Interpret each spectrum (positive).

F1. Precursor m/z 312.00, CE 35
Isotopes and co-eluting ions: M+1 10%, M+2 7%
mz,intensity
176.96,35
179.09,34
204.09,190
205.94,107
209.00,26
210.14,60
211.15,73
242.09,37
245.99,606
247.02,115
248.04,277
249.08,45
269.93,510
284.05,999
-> Likely inorganic or metal-containing ion. This scan alone may not settle the call. Confidence 0.78. It comes off at 5.8 min.

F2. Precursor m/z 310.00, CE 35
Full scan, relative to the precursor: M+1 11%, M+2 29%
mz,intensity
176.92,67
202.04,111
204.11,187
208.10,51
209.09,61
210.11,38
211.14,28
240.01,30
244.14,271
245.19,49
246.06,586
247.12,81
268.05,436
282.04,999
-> Likely inorganic or metal-containing ion. This scan alone may not settle the call. Confidence 0.78. It comes off at 5.8 min.

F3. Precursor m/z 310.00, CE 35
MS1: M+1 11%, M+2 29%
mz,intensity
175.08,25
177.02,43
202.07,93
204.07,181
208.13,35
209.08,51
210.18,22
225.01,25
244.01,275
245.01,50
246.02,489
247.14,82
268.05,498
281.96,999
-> Likely inorganic or metal-containing ion. This scan alone may not settle the call. Confidence 0.78. It comes off at 5.8 min.

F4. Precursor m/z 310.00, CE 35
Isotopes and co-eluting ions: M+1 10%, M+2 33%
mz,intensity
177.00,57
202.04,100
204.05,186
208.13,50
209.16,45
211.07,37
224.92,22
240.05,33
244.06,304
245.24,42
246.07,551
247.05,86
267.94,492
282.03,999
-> Likely inorganic or metal-containing ion. This scan alone may not settle the call. Confidence 0.78. It comes off at 5.8 min.

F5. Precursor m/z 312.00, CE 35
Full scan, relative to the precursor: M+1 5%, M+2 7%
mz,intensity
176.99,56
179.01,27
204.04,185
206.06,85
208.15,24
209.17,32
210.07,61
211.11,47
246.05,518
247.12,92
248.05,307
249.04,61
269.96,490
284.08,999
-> Likely inorganic or metal-containing ion. This scan alone may not settle the call. Confidence 0.78. It comes off at 5.7 min.

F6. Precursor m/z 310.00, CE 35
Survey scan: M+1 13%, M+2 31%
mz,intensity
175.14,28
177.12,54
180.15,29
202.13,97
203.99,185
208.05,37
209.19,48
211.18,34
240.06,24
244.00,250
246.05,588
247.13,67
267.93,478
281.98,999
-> Likely inorganic or metal-containing ion. This scan alone may not settle the call. Confidence 0.78. It comes off at 5.8 min.

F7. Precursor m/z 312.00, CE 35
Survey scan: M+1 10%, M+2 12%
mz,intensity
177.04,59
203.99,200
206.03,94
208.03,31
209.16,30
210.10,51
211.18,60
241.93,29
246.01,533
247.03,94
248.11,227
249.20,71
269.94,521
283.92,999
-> Likely inorganic or metal-containing ion. This scan alone may not settle the call. Confidence 0.78. It comes off at 5.8 min.

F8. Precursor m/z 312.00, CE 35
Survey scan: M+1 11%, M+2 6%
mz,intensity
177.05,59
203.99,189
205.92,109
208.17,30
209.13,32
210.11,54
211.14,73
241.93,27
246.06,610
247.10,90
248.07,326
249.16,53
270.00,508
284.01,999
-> Likely inorganic or metal-containing ion. This scan alone may not settle the call. Confidence 0.78. It comes off at 5.8 min.

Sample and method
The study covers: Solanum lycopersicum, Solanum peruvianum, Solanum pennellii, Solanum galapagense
Instrument: LTQ-FT (Thermo Fisher Scientific)
This injection: organism: Solanum habrochaites; tissue: fruit; cultivar: LA1777
Dataset: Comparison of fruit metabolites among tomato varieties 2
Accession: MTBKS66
